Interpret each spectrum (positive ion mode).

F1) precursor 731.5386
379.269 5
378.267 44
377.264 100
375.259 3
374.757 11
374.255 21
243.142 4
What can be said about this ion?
Ion formula probably C42H76NaO8+. This scan alone may not settle the call. Retention 7.8 min.

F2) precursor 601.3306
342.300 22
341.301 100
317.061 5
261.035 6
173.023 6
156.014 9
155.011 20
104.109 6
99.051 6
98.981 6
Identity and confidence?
Ion formula probably C27H54O12P+. This scan alone may not settle the call. Retention 7.6 min.

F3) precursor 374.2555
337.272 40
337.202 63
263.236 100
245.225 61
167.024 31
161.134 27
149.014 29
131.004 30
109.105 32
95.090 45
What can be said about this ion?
No confident match or formula. Retention 7.7 min.

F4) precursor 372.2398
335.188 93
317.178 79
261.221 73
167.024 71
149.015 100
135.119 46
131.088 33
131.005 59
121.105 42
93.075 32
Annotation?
Not annotated. Retention 7.4 min.

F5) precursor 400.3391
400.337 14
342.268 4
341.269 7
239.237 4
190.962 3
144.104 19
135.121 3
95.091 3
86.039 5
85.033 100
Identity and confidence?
The ion is C23H46NO4+. This scan alone may not settle the call. Some main peaks are unassigned, so the spectrum may be mixed. Retention 7.5 min.

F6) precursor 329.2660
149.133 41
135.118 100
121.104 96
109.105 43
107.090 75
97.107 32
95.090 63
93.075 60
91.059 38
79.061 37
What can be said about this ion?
Ion formula probably C19H37O4+. The call may need more than this one scan. Some main peaks are unassigned, so the spectrum may be mixed. Retention 7.5 min.

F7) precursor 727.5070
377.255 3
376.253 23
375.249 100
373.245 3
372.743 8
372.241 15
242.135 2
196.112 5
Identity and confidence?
Ion formula probably C42H72NaO8+. This scan alone may not settle the call. Retention 7.4 min.

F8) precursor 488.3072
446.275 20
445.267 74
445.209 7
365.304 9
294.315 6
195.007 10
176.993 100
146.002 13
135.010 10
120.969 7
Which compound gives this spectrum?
Tentatively the lipid LPE O-18:1 (C23H48NO6P, [M+Na]+). This scan alone may not settle the call. Retention 7.4 min.
Fragment ions: 120.969: C2H2O4P+ | 176.993: C3H7NaO5P+ | 294.315: C20H40N+ | 365.304: C21H42NaO3+

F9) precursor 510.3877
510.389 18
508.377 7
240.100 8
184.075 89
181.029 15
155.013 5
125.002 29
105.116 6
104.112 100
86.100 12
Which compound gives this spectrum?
The ion is C26H57NO6P+. This scan alone may not settle the call. Retention 7.4 min.

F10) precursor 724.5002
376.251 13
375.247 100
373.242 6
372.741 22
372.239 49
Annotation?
Ranked ion formulas (unconfirmed): C37H76NO8P2+ 0.21. Retention 7.4 min.

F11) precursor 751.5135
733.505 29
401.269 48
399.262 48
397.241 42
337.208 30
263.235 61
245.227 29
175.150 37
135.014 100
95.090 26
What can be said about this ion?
No annotation. Retention 7.9 min.

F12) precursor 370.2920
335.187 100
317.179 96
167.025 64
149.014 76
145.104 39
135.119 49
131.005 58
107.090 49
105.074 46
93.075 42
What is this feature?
The ion is C21H40NO4+. This scan alone may not settle the call. Some main peaks are unassigned, so the spectrum may be mixed. Retention 7.4 min.

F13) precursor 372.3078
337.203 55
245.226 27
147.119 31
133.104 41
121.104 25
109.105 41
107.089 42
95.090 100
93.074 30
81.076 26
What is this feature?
The ion is C21H42NO4+. Some main peaks are unassigned, so the spectrum may be mixed. Retention 7.8 min.

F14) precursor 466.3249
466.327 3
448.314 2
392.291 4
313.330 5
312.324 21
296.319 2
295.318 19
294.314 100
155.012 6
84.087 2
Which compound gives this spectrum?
The ion is C23H49NO6P+. This scan alone may not settle the call. Retention 7.4 min.

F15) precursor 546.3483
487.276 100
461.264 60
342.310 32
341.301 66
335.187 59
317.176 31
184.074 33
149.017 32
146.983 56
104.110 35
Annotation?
The ion is C26H54NNaO7P+. Retention 7.5 min.

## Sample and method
Source: Mus musculus
Instrument: maXis 4G
Sample: material: stomach; treatment: PLT bile acid gavage; extract: methanol-water (7:3)
Dataset: Bile acids gavage experiment
